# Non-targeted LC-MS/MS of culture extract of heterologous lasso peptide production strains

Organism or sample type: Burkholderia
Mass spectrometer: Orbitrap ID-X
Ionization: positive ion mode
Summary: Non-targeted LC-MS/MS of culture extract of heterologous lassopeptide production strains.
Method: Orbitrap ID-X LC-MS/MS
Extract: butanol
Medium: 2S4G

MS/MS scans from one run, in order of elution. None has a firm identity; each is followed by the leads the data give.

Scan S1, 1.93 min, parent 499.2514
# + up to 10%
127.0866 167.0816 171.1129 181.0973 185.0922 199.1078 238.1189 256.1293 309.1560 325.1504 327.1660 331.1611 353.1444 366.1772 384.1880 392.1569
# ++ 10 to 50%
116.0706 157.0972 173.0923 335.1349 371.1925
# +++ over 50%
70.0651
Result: Best ion formula, uncertain: C21H35N6O8+. This scan alone may not settle the call.
Peaks:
m/z 70.0651 C4H8N+
m/z 116.0706 C5H10NO2+
m/z 127.0866 C6H11N2O+
m/z 157.0972 C7H13N2O2+
m/z 167.0816 C8H11N2O2+
m/z 171.1129 C8H15N2O2+
m/z 173.0923 C7H13N2O3+
m/z 181.0973 C9H13N2O2+
m/z 185.0922 C8H13N2O3+
m/z 199.1078 C9H15N2O3+
m/z 238.1189 C11H16N3O3+
m/z 256.1293 C11H18N3O4+
m/z 309.1560 C14H21N4O4+
m/z 325.1504 C14H21N4O5+
m/z 327.1660 C14H23N4O5+
m/z 331.1611 C13H23N4O6+
m/z 335.1349 C15H19N4O5+
m/z 353.1444 C15H21N4O6+
m/z 366.1772 C16H24N5O5+
m/z 371.1925 C16H27N4O6+
m/z 384.1880 C16H26N5O6+

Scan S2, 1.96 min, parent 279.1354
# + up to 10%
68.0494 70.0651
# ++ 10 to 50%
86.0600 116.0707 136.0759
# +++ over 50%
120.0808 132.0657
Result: [M+H]+ of C14H18N2O4; a weak lead is tyrosyl-proline, NC(Cc1ccc(O)cc1)C(=O)N1CCCC1C(=O)O or something close to it. Class: Carboxylic acids and derivatives.
Peaks:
m/z 68.0494 C4H6N+
m/z 70.0651 C4H8N+
m/z 86.0600 C4H8NO+
m/z 116.0707 C5H10NO2+
m/z 120.0808 C8H10N+
m/z 132.0657 C5H10NO3+
m/z 136.0759 C8H10NO+
Possible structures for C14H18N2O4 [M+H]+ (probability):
64% tyrosyl-proline, NC(Cc1ccc(O)cc1)C(=O)N1CCCC1C(=O)O
4% NC(Cc1ccccc1)C(=O)N1CC(O)CC1C(=O)O
32% other

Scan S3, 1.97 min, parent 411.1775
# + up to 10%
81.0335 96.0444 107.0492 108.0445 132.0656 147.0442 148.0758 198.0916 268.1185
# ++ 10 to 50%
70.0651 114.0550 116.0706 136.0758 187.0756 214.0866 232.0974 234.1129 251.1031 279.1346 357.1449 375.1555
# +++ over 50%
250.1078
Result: Best ion formula, uncertain: C19H27N2O8+.
Peaks:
m/z 70.0651 C4H8N+
m/z 81.0335 C5H5O+
m/z 96.0444 C5H6NO+
m/z 107.0492 C7H7O+
m/z 108.0445 C6H6NO+
m/z 114.0550 C5H8NO2+
m/z 116.0706 C5H10NO2+
m/z 132.0656 C5H10NO3+
m/z 136.0758 C8H10NO+
m/z 147.0442 C9H7O2+
m/z 148.0758 C9H10NO+
m/z 187.0756 C12H11O2+
m/z 198.0916 C13H12NO+
m/z 214.0866 C13H12NO2+
m/z 232.0974 C13H14NO3+
m/z 234.1129 C13H16NO3+
m/z 250.1078 C13H16NO4+
m/z 251.1031 C12H15N2O4+
m/z 268.1185 C13H18NO5+
m/z 279.1346 C14H19N2O4+
m/z 357.1449 C19H21N2O5+
m/z 375.1555 C19H23N2O6+
Possible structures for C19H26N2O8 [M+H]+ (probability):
15% O=C(O)C1CCCN1C(=O)C(Cc1ccc(O)cc1)NCC1(O)OCC(O)C1O (in silico)
85% other

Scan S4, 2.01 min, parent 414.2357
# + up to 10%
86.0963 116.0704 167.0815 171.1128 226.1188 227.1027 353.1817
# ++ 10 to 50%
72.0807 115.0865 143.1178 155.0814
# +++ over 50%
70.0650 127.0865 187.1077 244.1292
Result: [M+H]+ of C18H31N5O6; a weak lead is CC(N)C(=O)NC(C(=O)NCC(=O)N1CCCC1C(=O)NC(C)C(=O)O)C(C)C or something close to it. Class: Polypeptides.
Peaks:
m/z 70.0650 C4H8N+
m/z 72.0807 C4H10N+
m/z 86.0963 C5H12N+
m/z 115.0865 C5H11N2O+
m/z 116.0704 C5H10NO2+
m/z 127.0865 C6H11N2O+
m/z 143.1178 C7H15N2O+
m/z 155.0814 C7H11N2O2+
m/z 167.0815 C8H11N2O2+
m/z 171.1128 C8H15N2O2+
m/z 187.1077 C8H15N2O3+
m/z 226.1188 C10H16N3O3+
m/z 227.1027 C10H15N2O4+
m/z 244.1292 C10H18N3O4+
m/z 353.1817 C16H25N4O5+
Possible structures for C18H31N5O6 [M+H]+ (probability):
39% CC(N)C(=O)NC(C(=O)NCC(=O)N1CCCC1C(=O)NC(C)C(=O)O)C(C)C
3% CC(NC(=O)C1CCCN1C(=O)CNC(=O)C(C)NC(=O)C(N)C(C)C)C(=O)O (in silico)
58% other

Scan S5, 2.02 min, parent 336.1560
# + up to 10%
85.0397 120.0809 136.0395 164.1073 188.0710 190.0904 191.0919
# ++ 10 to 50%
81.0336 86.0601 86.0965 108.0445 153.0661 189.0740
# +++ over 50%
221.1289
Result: Best ion formula, uncertain: C16H22N3O5+.
Peaks:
m/z 81.0336 C5H5O+
m/z 85.0397 C3H5N2O+
m/z 86.0601 C4H8NO+
m/z 86.0965 C5H12N+
m/z 108.0445 C6H6NO+
m/z 120.0809 C8H10N+
m/z 136.0395 C7H6NO2+
m/z 153.0661 C7H9N2O2+
m/z 164.1073 C10H14NO+
m/z 188.0710 C11H10NO2+
m/z 191.0919 C8H15O5+
m/z 221.1289 C12H17N2O2+

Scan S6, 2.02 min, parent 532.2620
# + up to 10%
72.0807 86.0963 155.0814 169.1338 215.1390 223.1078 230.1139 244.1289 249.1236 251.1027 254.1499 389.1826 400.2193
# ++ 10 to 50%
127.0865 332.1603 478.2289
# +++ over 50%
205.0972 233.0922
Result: Best ion formula, uncertain: C22H38N5O10+. This scan alone may not settle the call.
Peaks:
m/z 72.0807 C4H10N+
m/z 86.0963 C5H12N+
m/z 127.0865 C6H11N2O+
m/z 155.0814 C7H11N2O2+
m/z 169.1338 C9H17N2O+
m/z 205.0972 C11H13N2O2+
m/z 215.1390 C10H19N2O3+
m/z 223.1078 C11H15N2O3+
m/z 230.1139 C9H16N3O4+
m/z 233.0922 C12H13N2O3+
m/z 244.1289 C10H18N3O4+
m/z 249.1236 C13H17N2O3+
m/z 251.1027 C12H15N2O4+
m/z 254.1499 C12H20N3O3+
m/z 389.1826 C19H25N4O5+
m/z 400.2193 C17H30N5O6+
m/z 478.2289 C22H32N5O7+

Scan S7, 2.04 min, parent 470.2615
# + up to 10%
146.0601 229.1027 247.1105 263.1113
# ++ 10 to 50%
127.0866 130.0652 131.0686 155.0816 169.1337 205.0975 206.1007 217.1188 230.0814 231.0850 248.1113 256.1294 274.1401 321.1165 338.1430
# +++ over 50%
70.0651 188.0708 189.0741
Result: Ion C21H36N5O7+, likely [M+H]+ of C21H35N5O7; structure open. Class: Polypeptides. This scan alone may not settle the call.
Peaks:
m/z 70.0651 C4H8N+
m/z 127.0866 C6H11N2O+
m/z 130.0652 C9H8N+
m/z 146.0601 C9H8NO+
m/z 155.0816 C7H11N2O2+
m/z 169.1337 C9H17N2O+
m/z 188.0708 C11H10NO2+
m/z 205.0975 C11H13N2O2+
m/z 217.1188 C9H17N2O4+
m/z 229.1027 C6H17N2O7+
m/z 230.0814 C13H12NO3+
m/z 231.0850 C8H13N3O5+•
m/z 256.1294 C11H18N3O4+
m/z 274.1401 C11H20N3O5+
Possible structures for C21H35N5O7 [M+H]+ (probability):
10% CC(C)C(NC(=O)C1CCCN1)C(=O)NCC(=O)N1CCCC1C(=O)NC(C(=O)O)C(C)O (in silico)
90% other

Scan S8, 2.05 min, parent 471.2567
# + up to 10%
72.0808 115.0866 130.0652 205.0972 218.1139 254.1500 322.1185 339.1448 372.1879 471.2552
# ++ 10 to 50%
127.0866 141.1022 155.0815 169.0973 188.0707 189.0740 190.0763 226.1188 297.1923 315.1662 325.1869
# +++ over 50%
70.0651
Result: Ion C20H35N6O7+, likely [M+H]+ of C20H34N6O7; structure open. Class: Polypeptides.
Peaks:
m/z 70.0651 C4H8N+
m/z 72.0808 C4H10N+
m/z 115.0866 C5H11N2O+
m/z 127.0866 C6H11N2O+
m/z 130.0652 C9H8N+
m/z 141.1022 C7H13N2O+
m/z 155.0815 C7H11N2O2+
m/z 169.0973 C8H13N2O2+
m/z 188.0707 C11H10NO2+
m/z 205.0972 C11H13N2O2+
m/z 218.1139 C8H16N3O4+
m/z 226.1188 C10H16N3O3+
m/z 254.1500 C12H20N3O3+
m/z 297.1923 C14H25N4O3+
m/z 315.1662 C13H23N4O5+
m/z 325.1869 C15H25N4O4+
m/z 372.1879 C15H26N5O6+
m/z 471.2552 C20H35N6O7+ (precursor)

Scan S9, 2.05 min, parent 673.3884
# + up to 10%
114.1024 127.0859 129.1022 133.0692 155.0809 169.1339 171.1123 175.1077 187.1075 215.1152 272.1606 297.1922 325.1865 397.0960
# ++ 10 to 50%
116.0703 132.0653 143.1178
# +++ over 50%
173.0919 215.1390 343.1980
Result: Fragments with one fitting formula: 173.0919 C7H13N2O3+, 143.1178 C7H15N2O+, 132.0653 C5H10NO3+, 116.0703 C5H10NO2+.

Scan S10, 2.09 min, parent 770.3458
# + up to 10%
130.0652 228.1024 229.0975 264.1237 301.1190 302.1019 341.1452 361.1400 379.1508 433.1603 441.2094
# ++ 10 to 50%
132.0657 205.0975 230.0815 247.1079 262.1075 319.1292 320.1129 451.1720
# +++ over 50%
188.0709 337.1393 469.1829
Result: Fragments with one fitting formula: 132.0657 C5H10NO3+, 130.0652 C9H8N+.

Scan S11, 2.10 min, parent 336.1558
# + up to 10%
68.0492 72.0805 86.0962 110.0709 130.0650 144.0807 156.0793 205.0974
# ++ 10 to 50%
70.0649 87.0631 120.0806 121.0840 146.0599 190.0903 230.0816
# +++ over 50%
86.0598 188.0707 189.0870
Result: Best ion formula, uncertain: C16H22N3O5+. Class: Carboxylic acids and derivatives.
Peaks:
m/z 68.0492 C4H6N+
m/z 70.0649 C4H8N+
m/z 72.0805 C4H10N+
m/z 86.0598 C4H8NO+
m/z 86.0962 C5H12N+
m/z 110.0709 C5H8N3+
m/z 120.0806 C8H10N+
m/z 130.0650 C9H8N+
m/z 144.0807 C10H10N+
m/z 146.0599 C9H8NO+
m/z 188.0707 C11H10NO2+
m/z 189.0870 C7H13N2O4+
m/z 205.0974 C11H13N2O2+
m/z 230.0816 C13H12NO3+

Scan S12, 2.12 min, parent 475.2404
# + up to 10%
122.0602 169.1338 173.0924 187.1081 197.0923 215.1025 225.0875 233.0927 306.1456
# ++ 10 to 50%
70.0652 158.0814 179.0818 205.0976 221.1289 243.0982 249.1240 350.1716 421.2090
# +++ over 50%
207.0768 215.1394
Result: Neutral losses: 3 H2O to 421.2090. Fragments with one fitting formula: 173.0924 C7H13N2O3+, 158.0814 C7H12NO3+, 122.0602 C7H8NO+, 70.0652 C4H8N+. Possible markers: 70.0652 (proline immonium).

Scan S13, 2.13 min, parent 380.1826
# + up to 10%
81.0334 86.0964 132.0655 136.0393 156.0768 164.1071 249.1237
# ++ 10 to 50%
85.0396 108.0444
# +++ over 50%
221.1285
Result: Tentative formulas, best first: C18H26N3O6+, score 0.49. Fragments with one fitting formula: 164.1071 C10H14NO+, 132.0655 C5H10NO3+, 108.0444 C6H6NO+, 86.0964 C5H12N+, 85.0396 C3H5N2O+, 81.0334 C5H5O+.

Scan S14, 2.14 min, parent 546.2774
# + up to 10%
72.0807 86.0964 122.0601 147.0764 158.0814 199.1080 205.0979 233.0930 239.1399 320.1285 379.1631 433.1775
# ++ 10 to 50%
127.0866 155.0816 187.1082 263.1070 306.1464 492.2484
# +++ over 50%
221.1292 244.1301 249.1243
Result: Best ion formula, uncertain: C24H36N9O6+. This scan alone may not settle the call.
Peaks:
m/z 72.0807 C4H10N+
m/z 86.0964 C5H12N+
m/z 122.0601 C7H8NO+
m/z 127.0866 C6H11N2O+
m/z 147.0764 C5H11N2O3+
m/z 155.0816 C7H11N2O2+
m/z 158.0814 C7H12NO3+
m/z 187.1082 C8H15N2O3+
m/z 199.1080 C9H15N2O3+
m/z 205.0979 C11H13N2O2+
m/z 221.1292 C12H17N2O2+
m/z 233.0930 C12H13N2O3+
m/z 239.1399 C12H19N2O3+
m/z 249.1243 C13H17N2O3+
m/z 306.1464 C16H16N7+
m/z 492.2484 C24H30N9O3+

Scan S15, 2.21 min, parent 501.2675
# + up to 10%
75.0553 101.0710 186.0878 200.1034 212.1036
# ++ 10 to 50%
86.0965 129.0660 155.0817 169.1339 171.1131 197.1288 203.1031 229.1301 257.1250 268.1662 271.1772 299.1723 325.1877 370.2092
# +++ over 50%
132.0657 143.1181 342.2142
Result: Ion C21H37N6O8+, likely [M+H]+ of C21H36N6O8; structure open.
Peaks:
m/z 75.0553 C2H7N2O+
m/z 86.0965 C5H12N+
m/z 101.0710 C4H9N2O+
m/z 129.0660 C5H9N2O2+
m/z 132.0657 C5H10NO3+
m/z 143.1181 C7H15N2O+
m/z 155.0817 C7H11N2O2+
m/z 169.1339 C9H17N2O+
m/z 171.1131 C8H15N2O2+
m/z 186.0878 C7H12N3O3+
m/z 197.1288 C10H17N2O2+
m/z 200.1034 C8H14N3O3+
m/z 212.1036 C9H14N3O3+
m/z 229.1301 C9H17N4O3+
m/z 257.1250 C10H17N4O4+
m/z 268.1662 C13H22N3O3+
m/z 271.1772 C12H23N4O3+
m/z 299.1723 C13H23N4O4+
m/z 325.1877 C15H25N4O4+
m/z 342.2142 C15H28N5O4+
m/z 370.2092 C16H28N5O5+

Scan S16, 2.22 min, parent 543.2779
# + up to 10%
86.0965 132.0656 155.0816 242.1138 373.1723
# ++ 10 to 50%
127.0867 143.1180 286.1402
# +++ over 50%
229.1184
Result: Best ion formula, uncertain: C23H39N6O9+. Another ion of the same compound would help confirm this.
Peaks:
m/z 86.0965 C5H12N+
m/z 127.0867 C6H11N2O+
m/z 132.0656 C5H10NO3+
m/z 143.1180 C7H15N2O+
m/z 155.0816 C7H11N2O2+
m/z 229.1184 C10H17N2O4+
m/z 242.1138 C10H16N3O4+
m/z 286.1402 C12H20N3O5+
m/z 373.1723 C15H25N4O7+

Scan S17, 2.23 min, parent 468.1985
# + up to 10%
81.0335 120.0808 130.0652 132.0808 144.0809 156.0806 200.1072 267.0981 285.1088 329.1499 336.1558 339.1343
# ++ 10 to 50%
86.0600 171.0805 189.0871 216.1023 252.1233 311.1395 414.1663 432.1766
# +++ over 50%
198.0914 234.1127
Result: Ion C21H30N3O9+, likely [M+H]+ of C21H29N3O9; structure open.
Peaks:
m/z 81.0335 C5H5O+
m/z 86.0600 C4H8NO+
m/z 120.0808 C8H10N+
m/z 130.0652 C9H8N+
m/z 132.0808 C9H10N+
m/z 144.0809 C10H10N+
m/z 156.0806 C11H10N+
m/z 171.0805 C12H11O+
m/z 189.0871 C7H13N2O4+
m/z 198.0914 C13H12NO+
m/z 200.1072 C13H14NO+
m/z 216.1023 C13H14NO2+
m/z 234.1127 C13H16NO3+
m/z 252.1233 C13H18NO4+
m/z 267.0981 C12H15N2O5+
m/z 285.1088 C12H17N2O6+
m/z 311.1395 C18H19N2O3+
m/z 329.1499 C18H21N2O4+
m/z 336.1558 C16H22N3O5+
m/z 339.1343 C19H19N2O4+
m/z 414.1663 C21H24N3O6+
m/z 432.1766 C21H26N3O7+

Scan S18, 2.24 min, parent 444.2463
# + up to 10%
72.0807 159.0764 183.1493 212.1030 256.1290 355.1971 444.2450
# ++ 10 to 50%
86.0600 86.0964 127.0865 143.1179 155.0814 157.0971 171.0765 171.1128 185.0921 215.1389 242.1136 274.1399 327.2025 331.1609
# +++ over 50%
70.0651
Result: Ion C19H34N5O7+, likely [M+H]+ of C19H33N5O7; structure open. Class: Polypeptides.
Peaks:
m/z 70.0651 C4H8N+
m/z 72.0807 C4H10N+
m/z 86.0600 C4H8NO+
m/z 86.0964 C5H12N+
m/z 127.0865 C6H11N2O+
m/z 143.1179 C7H15N2O+
m/z 155.0814 C7H11N2O2+
m/z 157.0971 C7H13N2O2+
m/z 159.0764 C6H11N2O3+
m/z 171.0765 C7H11N2O3+
m/z 171.1128 C8H15N2O2+
m/z 183.1493 C10H19N2O+
m/z 185.0921 C8H13N2O3+
m/z 212.1030 C9H14N3O3+
m/z 215.1389 C10H19N2O3+
m/z 242.1136 C10H16N3O4+
m/z 256.1290 C11H18N3O4+
m/z 274.1399 C11H20N3O5+
m/z 327.2025 C15H27N4O4+
m/z 331.1609 C13H23N4O6+
m/z 355.1971 C16H27N4O5+
m/z 444.2450 C19H34N5O7+ (precursor)

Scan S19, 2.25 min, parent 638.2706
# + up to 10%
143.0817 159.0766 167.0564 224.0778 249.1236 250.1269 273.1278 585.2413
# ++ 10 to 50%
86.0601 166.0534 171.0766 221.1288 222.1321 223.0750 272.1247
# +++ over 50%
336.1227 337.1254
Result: Fragments with one fitting formula: 171.0766 C7H11N2O3+, 159.0766 C6H11N2O3+, 143.0817 C6H11N2O2+, 86.0601 C4H8NO+.

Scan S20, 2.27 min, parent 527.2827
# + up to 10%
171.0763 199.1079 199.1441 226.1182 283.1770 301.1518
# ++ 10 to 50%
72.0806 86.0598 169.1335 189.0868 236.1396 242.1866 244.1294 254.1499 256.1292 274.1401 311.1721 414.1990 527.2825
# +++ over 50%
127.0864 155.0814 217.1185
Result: Ion C23H39N6O8+, likely [M+H]+ of C23H38N6O8; structure open. Class: Polypeptides.
Peaks:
m/z 72.0806 C4H10N+
m/z 86.0598 C4H8NO+
m/z 127.0864 C6H11N2O+
m/z 155.0814 C7H11N2O2+
m/z 169.1335 C9H17N2O+
m/z 171.0763 C7H11N2O3+
m/z 189.0868 C7H13N2O4+
m/z 199.1079 C9H15N2O3+
m/z 199.1441 C10H19N2O2+
m/z 217.1185 C9H17N2O4+
m/z 226.1182 C10H16N3O3+
m/z 236.1396 C12H18N3O2+
m/z 242.1866 C12H24N3O2+
m/z 244.1294 C10H18N3O4+
m/z 254.1499 C12H20N3O3+
m/z 256.1292 C11H18N3O4+
m/z 274.1401 C11H20N3O5+
m/z 283.1770 C13H23N4O3+
m/z 311.1721 C14H23N4O4+
m/z 414.1990 C17H28N5O7+
m/z 527.2825 C23H39N6O8+ (precursor)
Possible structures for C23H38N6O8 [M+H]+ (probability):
11% CC(C)C(NC(=O)C1CCCN1C(=O)CN)C(=O)NCC(=O)N1CCCC1C(=O)NC(C(=O)O)C(C)O (in silico)
89% other

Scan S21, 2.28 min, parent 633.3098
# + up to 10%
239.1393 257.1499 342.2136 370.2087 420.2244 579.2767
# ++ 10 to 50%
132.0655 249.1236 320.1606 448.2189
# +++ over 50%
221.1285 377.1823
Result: Fragments with one fitting formula: 132.0655 C5H10NO3+.

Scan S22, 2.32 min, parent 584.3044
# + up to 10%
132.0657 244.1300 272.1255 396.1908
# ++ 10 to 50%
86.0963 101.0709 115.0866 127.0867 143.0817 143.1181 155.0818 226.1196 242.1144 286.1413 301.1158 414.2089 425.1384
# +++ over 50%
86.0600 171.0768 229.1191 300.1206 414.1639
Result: Ion C25H42N7O9+, likely [M+H]+ of C25H41N7O9; structure open. This scan alone may not settle the call.
Peaks:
m/z 86.0600 C4H8NO+
m/z 86.0963 C5H12N+
m/z 101.0709 C4H9N2O+
m/z 115.0866 C5H11N2O+
m/z 127.0867 C6H11N2O+
m/z 132.0657 C5H10NO3+
m/z 143.0817 C6H11N2O2+
m/z 143.1181 C7H15N2O+
m/z 155.0818 C7H11N2O2+
m/z 171.0768 C7H11N2O3+
m/z 226.1196 C10H16N3O3+
m/z 272.1255 C12H14N7O+
m/z 286.1413 C13H16N7O+
m/z 300.1206 C13H14N7O2+
m/z 396.1908 C22H26N3O4+
m/z 414.1639 C18H26N2O9+•
m/z 414.2089 C16H28N7O6+
